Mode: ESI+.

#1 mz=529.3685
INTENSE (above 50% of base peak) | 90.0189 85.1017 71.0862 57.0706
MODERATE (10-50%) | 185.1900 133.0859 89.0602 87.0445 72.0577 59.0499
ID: Low-mass fragments fit 133.0859 C6H13O3+, 89.0602 C4H9O2+, 87.0445 C4H7O2+, 85.1017 C6H13+, 71.0862 C5H11+. Commonly read as 133.0859 (polyethylene glycol unit), 89.0602 (polyethylene glycol unit), though other structures fit. Energy setting: 27.5.

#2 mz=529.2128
INTENSE (above 50% of base peak) | 512.1867 [C22H30N3O11+ (NH3 lost)] 350.1339 [C16H20N3O6+ (C6H13NO5 lost)] 307.1281 [C15H19N2O5+] 191.0811 [C10H11N2O2+]
MODERATE (10-50%) | 216.0767 [C11H10N3O2+] 147.0914 [C9H11N2+] 86.0969 [C5H12N+] 85.0289 [C4H5O2+] 69.0341 [C4H5O+]
FAINT (below 10%) | 70.0658 [C4H8N+]
ID: Ion C22H33N4O11+, likely [M+NH4]+ of C22H29N3O11; structure open. Estimated probability 0.81. Energy setting: 27.5.

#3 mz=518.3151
INTENSE (above 50% of base peak) | 117.0547 [C5H9O3+] 99.0443 [C5H7O2+] 89.0601 [C4H9O2+]
MODERATE (10-50%) | 361.1386 329.1124 177.1119 [C8H17O4+] 166.0861 [C9H12NO2+] 133.0858 [C6H13O3+] 87.0445 [C4H7O2+] 73.0290 [C3H5O2+]
ID: Ion formula probably C22H48NO12+. This spectrum alone may not be enough to confirm it. Estimated probability 0.55. Energy setting: 27.5.

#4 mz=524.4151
INTENSE (above 50% of base peak) | 85.1017 [C6H13+] 71.0862 [C5H11+] 57.0707 [C4H9+]
MODERATE (10-50%) | 271.2628 [C17H35O2+] 213.2212 [C14H29O+] 117.0911 [C6H13O2+] 99.1171 [C7H15+] 73.0291 [C3H5O2+] 59.0499 [C3H7O+]
FAINT (below 10%) | 155.1792 [C11H23+]
ID: Ion C27H58NO8+, likely [M+NH4]+ of C27H54O8; structure open. Estimated probability 0.84. Energy setting: 27.5.

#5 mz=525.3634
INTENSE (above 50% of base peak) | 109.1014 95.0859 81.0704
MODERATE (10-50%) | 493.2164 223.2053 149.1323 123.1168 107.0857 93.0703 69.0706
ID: Low-mass fragments fit 149.1323 C11H17+, 123.1168 C9H15+, 109.1014 C8H13+, 107.0857 C8H11+, 95.0859 C7H11+, 93.0703 C7H9+, 81.0704 C6H9+, 69.0706 C5H9+. Tentative formulas, best first: C27H49N4O6+ 0.18. Energy setting: 27.5.

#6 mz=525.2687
INTENSE (above 50% of base peak) | 277.2157 [C18H29O2+]
MODERATE (10-50%) | 259.2052 [C18H27O+] 175.1478 [C13H19+] 137.0959 [C9H13O+] 133.1011 [C10H13+] 121.1012 [C9H13+] 119.0856 [C9H11+] 105.0701 [C8H9+] 93.0703 [C7H9+] 81.0703 [C6H9+]
ID: Ion formula probably C27H41O10+. Estimated probability 0.81. Energy setting: 27.5.

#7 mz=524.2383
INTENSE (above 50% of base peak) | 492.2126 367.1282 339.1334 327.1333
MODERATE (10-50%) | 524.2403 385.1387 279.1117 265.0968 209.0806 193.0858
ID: Precursor loses CH4O to 492.2126. Tentative formulas, best first: C28H34N3O7+ 0.36. Energy setting: 27.5.

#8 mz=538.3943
INTENSE (above 50% of base peak) | 341.3045 [C21H41O3+ (C6H15NO6 lost)] 267.2680 [C18H35O+] 71.0862 [C5H11+] 57.0707 [C4H9+]
MODERATE (10-50%) | 429.3207 [C24H45O6+ (C3H11NO3 lost)] 109.1014 [C8H13+] 95.0859 [C7H11+] 85.1018 [C6H13+] 81.0704 [C6H9+] 67.0549 [C5H7+]
ID: Probably MGMG 18:0, C27H52O9, as [M+NH4]+. Estimated probability 0.83. Energy setting: 27.5.

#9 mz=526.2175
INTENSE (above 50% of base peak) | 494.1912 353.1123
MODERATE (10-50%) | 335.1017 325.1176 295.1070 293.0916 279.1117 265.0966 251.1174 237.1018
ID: Tentative formulas, best first: C27H32N3O8+ 0.32. Energy setting: 27.5.

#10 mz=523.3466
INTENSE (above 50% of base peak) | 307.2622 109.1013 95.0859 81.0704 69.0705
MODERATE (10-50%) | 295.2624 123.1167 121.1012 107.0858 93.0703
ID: Low-mass fragments fit 123.1167 C9H15+, 121.1012 C9H13+, 109.1013 C8H13+, 107.0858 C8H11+, 95.0859 C7H11+, 93.0703 C7H9+, 81.0704 C6H9+, 69.0705 C5H9+. Energy setting: 27.5.

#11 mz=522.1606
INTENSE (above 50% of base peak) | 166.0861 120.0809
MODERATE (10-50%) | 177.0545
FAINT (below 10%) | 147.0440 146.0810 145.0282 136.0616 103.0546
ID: Tentative formulas, best first: C24H28NO12+ 0.76. The first would be C24H24O12 as [M+NH4]+. Under C24H28NO12+: fragments: 177.0545 C10H9O3+, 166.0861 C9H12NO2+, 147.0440 C9H7O2+, 145.0282 C9H5O2+, 103.0546 C8H7+. Energy setting: 27.5.

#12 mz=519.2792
INTENSE (above 50% of base peak) | 213.1844 [C13H25O2+] 177.1634 [C13H21+] 145.1010 [C11H13+] 127.0389 [C6H7O3+] 121.1012 [C9H13+] 103.0392 [C4H7O3+] 85.0288 [C4H5O2+]
MODERATE (10-50%) | 233.1167 [C14H17O3+] 215.1063 [C14H15O2+] 163.0600 [C6H11O5+]
ID: Ion formula probably C25H43O11+. Estimated probability 0.83. Energy setting: 27.5.

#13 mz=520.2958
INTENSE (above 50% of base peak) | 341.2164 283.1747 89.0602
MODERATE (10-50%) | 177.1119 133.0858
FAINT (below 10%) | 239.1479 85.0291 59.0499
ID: Low-mass fragments fit 133.0858 C6H13O3+, 89.0602 C4H9O2+. Commonly read as 133.0858 (polyethylene glycol unit), 89.0602 (polyethylene glycol unit), though other structures fit. Tentative formulas, best first: C21H46NO13+ 0.45. Energy setting: 27.5.

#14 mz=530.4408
INTENSE (above 50% of base peak) | 495.4040 [C30H55O5+ (H2O + NH3 lost)] 313.2730 [C19H37O3+] 257.1745 [C14H25O4+] 95.0859 [C7H11+] 81.0704 [C6H9+]
MODERATE (10-50%) | 87.0445 [C4H7O2+] 71.0862 [C5H11+] 69.0706 [C5H9+] 67.0550 [C5H7+] 57.0707 [C4H9+]
ID: Ion formula probably C30H60NO6+. Energy setting: 27.5.

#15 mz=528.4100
INTENSE (above 50% of base peak) | 133.0858 [C6H13O3+] 89.0602 [C4H9O2+] 85.1017 [C6H13+] 71.0862 [C5H11+] 57.0707 [C4H9+]
MODERATE (10-50%) | 327.2008 [C14H31O8+] 185.1898 [C12H25O+] 177.1120 [C8H17O4+] 59.0499 [C3H7O+]
FAINT (below 10%) | 511.3835 [C26H55O9+ (NH3 lost)]
ID: Tentatively CCCCCCCCCCOCCOCCOCCOCCOCCOCCOCCOCCO or a related isomer (C26H54O9, [M+NH4]+). Estimated probability 0.69. Energy setting: 27.5.
Candidates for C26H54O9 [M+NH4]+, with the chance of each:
CCCCCCCCCCOCCOCCOCCOCCOCCOCCOCCOCCO: 69%
other: 31%

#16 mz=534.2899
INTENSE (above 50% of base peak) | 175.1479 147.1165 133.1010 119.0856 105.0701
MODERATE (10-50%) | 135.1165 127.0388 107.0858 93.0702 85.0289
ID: Tentative formulas, best first: C25H44NO11+ 0.88. The first would be C25H40O11 as [M+NH4]+. Under C25H44NO11+: fragment formulas: 175.1479 C13H19+, 147.1165 C11H15+, 135.1165 C10H15+, 133.1010 C10H13+, 127.0388 C6H7O3+, 119.0856 C9H11+, 107.0858 C8H11+, 105.0701 C8H9+, 93.0702 C7H9+, 85.0289 C4H5O2+. Energy setting: 27.5.

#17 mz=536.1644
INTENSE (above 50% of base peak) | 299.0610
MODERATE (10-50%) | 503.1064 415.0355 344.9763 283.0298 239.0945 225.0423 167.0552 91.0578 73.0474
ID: Likely siloxane background ion. Estimated probability 0.95. Energy setting: 27.5.

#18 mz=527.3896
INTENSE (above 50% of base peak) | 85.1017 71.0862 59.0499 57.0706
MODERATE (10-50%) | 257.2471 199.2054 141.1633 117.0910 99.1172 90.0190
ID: Low-mass fragments fit 141.1633 C10H21+, 117.0910 C6H13O2+, 99.1172 C7H15+, 85.1017 C6H13+, 71.0862 C5H11+. Energy setting: 27.5.

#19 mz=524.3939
INTENSE (above 50% of base peak) | 489.3565 [C30H49O5+ (H2O + NH3 lost)] 335.2574 [C21H35O3+ (C9H19NO3 lost)] 229.1432 [C12H21O4+] 109.1014 [C8H13+] 67.0549 [C5H7+]
MODERATE (10-50%) | 173.1175 [C9H17O3+] 95.0860 [C7H11+] 93.0703 [C7H9+] 81.0704 [C6H9+] 79.0548 [C6H7+]
ID: Ion formula probably C30H54NO6+. Energy setting: 27.5.

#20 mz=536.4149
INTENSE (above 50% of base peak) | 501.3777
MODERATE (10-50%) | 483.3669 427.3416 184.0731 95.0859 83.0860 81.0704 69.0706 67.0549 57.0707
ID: Low-mass fragments fit 95.0859 C7H11+, 83.0860 C6H11+, 81.0704 C6H9+, 69.0706 C5H9+, 67.0549 C5H7+. Energy setting: 27.5.

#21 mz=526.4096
INTENSE (above 50% of base peak) | 491.3724 [C30H51O5+ (H2O + NH3 lost)] 337.2732 [C21H37O3+ (C9H19NO3 lost)] 229.1431 [C12H21O4+] 109.1014 [C8H13+] 67.0549 [C5H7+]
MODERATE (10-50%) | 173.1172 [C9H17O3+] 95.0860 [C7H11+] 81.0704 [C6H9+] 69.0706 [C5H9+] 55.0551 [C4H7+]
ID: Ion C30H56NO6+, likely [M+NH4]+ of C30H52O6; structure open. Estimated probability 0.97. Energy setting: 27.5.

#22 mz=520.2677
INTENSE (above 50% of base peak) | 335.2574 [C21H35O3+ (C3H8NO6P lost)]
MODERATE (10-50%) | 185.0766 184.0730 [C5H15NO4P+] 95.0859 [C7H11+] 93.0703 [C7H9+] 86.0969 [C5H12N+] 81.0704 [C6H9+] 79.0548 [C6H7+] 67.0549 [C5H7+]
FAINT (below 10%) | 186.0776
ID: A weak lead: LPS 18:3, C24H42NO9P, [M+H]+. Estimated probability 0.51. Energy setting: 27.5.

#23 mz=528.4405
INTENSE (above 50% of base peak) | 119.0856 [C9H11+] 107.0861 [C8H11+] 95.0859 [C7H11+] 85.1018 [C6H13+] 81.0706 [C6H9+] 71.0861 [C5H11+] 59.0499 [C3H7O+] 57.0708 [C4H9+]
MODERATE (10-50%) | 133.1012 [C10H13+] 67.0548 [C5H7+]
ID: Ion formula probably C34H58NO3+. Estimated probability 0.59. Energy setting: 27.5.

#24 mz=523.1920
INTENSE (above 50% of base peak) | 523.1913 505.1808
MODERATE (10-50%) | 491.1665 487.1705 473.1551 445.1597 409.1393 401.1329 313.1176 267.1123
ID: Precursor loses CH4O to 491.1665. Tentative formulas, best first: C24H31N2O11+ 0.60. Under C24H31N2O11+: main product ions: 505.1808 C24H29N2O10+, 491.1665 C23H27N2O10+, 487.1705 C24H27N2O9+, 473.1551 C23H25N2O9+, 445.1597 C22H25N2O8+, 409.1393 C22H21N2O6+, 313.1176 C17H17N2O4+, 267.1123 C16H15N2O2+. Energy setting: 27.5.

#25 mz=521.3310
INTENSE (above 50% of base peak) | 305.2468 95.0859 [C7H11+] 95.0495 [C6H7O+] 93.0703 [C7H9+] 81.0704 [C6H9+]
MODERATE (10-50%) | 287.2364 137.1324 [C10H17+] 123.1169 [C9H15+] 109.1013 [C8H13+] 107.0857 [C8H11+]
ID: Ion C26H49O10+, likely [M+H]+ of C26H48O10; structure open. Estimated probability 0.75. Energy setting: 27.5.

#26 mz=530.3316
INTENSE (above 50% of base peak) | 269.1744 [C15H25O4+] 81.0704 [C6H9+] 67.0549 [C5H7+]
MODERATE (10-50%) | 229.1430 [C12H21O4+] 109.1013 [C8H13+] 107.0856 [C8H11+] 93.0704 [C7H9+] 91.0547 [C7H7+] 79.0548 [C6H7+] 55.0550 [C4H7+]
ID: Ion C27H48NO9+, likely [M+NH4]+ of C27H44O9; structure open. Estimated probability 0.81. Energy setting: 27.5.

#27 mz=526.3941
INTENSE (above 50% of base peak) | 89.0601 [C4H9O2+] 85.1017 [C6H13+] 71.0862 [C5H11+] 57.0706 [C4H9+]
MODERATE (10-50%) | 509.4058 327.2004 [C14H31O8+ (C12H25NO lost)] 297.1538 [C12H25O8+] 177.1118 [C8H17O4+] 133.0858 [C6H13O3+] 103.0392 [C4H7O3+]
ID: Ion C26H56NO9+, likely [M+NH4]+ of C26H52O9; structure open. Estimated probability 0.89. Energy setting: 27.5.

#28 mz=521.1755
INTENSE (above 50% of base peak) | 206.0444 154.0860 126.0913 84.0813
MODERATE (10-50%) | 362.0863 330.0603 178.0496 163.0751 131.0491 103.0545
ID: Tentative formulas, best first: C24H29N2O11+ 0.83. Under C24H29N2O11+: peaks explained: 362.0863 C17H16NO8+, 330.0603 C16H12NO7+, 206.0444 C10H8NO4+, 178.0496 C9H8NO3+, 163.0751 C10H11O2+, 154.0860 C8H12NO2+, 131.0491 C9H7O+, 126.0913 C7H12NO+, 103.0545 C8H7+, 84.0813 C5H10N+. Energy setting: 27.5.

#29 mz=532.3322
INTENSE (above 50% of base peak) | 131.0702 [C6H11O3+] 73.0291 [C3H5O2+]
MODERATE (10-50%) | 327.2006 [C14H31O8+] 133.0858 [C6H13O3+] 127.0389 [C6H7O3+] 117.0547 [C5H9O3+] 103.0393 [C4H7O3+] 99.0444 [C5H7O2+] 89.0602 [C4H9O2+] 85.0289 [C4H5O2+]
ID: Ion formula probably C23H50NO12+. Estimated probability 0.57. Energy setting: 27.5.

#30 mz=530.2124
INTENSE (above 50% of base peak) | 482.1915 [C25H28N3O7+ (CH4O2 lost)] 110.0715 [C5H8N3+]
MODERATE (10-50%) | 530.2105 [C26H32N3O9+ (precursor)] 208.0967 [C11H14NO3+] 156.0766 [C6H10N3O2+] 137.0596 [C8H9O2+] 130.0862 [C6H12NO2+] 84.0813 [C5H10N+]
FAINT (below 10%) | 512.2028 [C26H30N3O8+ (H2O lost)] 95.0607 [C5H7N2+]
ID: Ion formula probably C26H32N3O9+. Likely class: Carboxylic acids and derivatives. Estimated probability 0.86. Energy setting: 27.5.

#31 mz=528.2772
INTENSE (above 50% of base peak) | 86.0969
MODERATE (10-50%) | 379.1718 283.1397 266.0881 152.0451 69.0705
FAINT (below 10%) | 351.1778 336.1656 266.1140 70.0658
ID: Low-mass fragments fit 152.0451 C6H6N3O2+, 86.0969 C5H12N+, 70.0658 C4H8N+, 69.0705 C5H9+. Commonly read as 86.0969 (leucine or isoleucine immonium), though other structures fit. Energy setting: 27.5.

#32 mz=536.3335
INTENSE (above 50% of base peak) | 184.0730 [C5H15NO4P+]
MODERATE (10-50%) | 124.9998 [C2H6O4P+] 86.0969 [C5H12N+]
FAINT (below 10%) | 518.3222 299.0602 98.9844 60.0815 [C3H10N+]
ID: Ion C26H51NO8P+, likely [M+H]+ of C26H50NO8P; structure open. Estimated probability 0.97. Energy setting: 27.5.

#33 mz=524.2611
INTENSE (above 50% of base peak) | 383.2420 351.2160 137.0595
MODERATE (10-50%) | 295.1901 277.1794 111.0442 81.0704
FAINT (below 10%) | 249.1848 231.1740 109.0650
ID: Precursor loses C2H8NO4P to 383.2420. Low-mass fragments fit 111.0442 C6H7O2+, 109.0650 C7H9O+, 81.0704 C6H9+. Tentative formulas, best first: C23H43NO10P+ 0.49; C28H39NNaO7+ 0.11. Energy setting: 27.5.

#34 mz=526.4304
INTENSE (above 50% of base peak) | 85.1016 [C6H13+] 71.0862 [C5H11+] 57.0706 [C4H9+]
MODERATE (10-50%) | 271.2622 239.1487 [C10H23O6+] 213.2208 [C14H29O+] 133.0857 99.1172 [C7H15+] 89.0601 59.0499 [C3H7O+]
ID: Tentatively CCCCCCCCCCCCCOCCOCCOCCOCCOCCOCCOCCO or a related isomer (C27H56O8, [M+NH4]+). Likely class: Organooxygen compounds. Estimated probability 0.63. Energy setting: 27.5.
Candidates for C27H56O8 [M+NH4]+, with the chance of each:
CCCCCCCCCCCCCOCCOCCOCCOCCOCCOCCOCCO: 63%
CC(C)CCCCCCCCCCOCCOCCOCCOCCOCCOCCOCCO: 4%
other: 33%

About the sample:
Source given for the study: Pithecellobium dulce
Mass spectrometer: Q Exactive
Project: Reference metabolome of Pithecellobium dulce, several tissues, redundant spectra removed
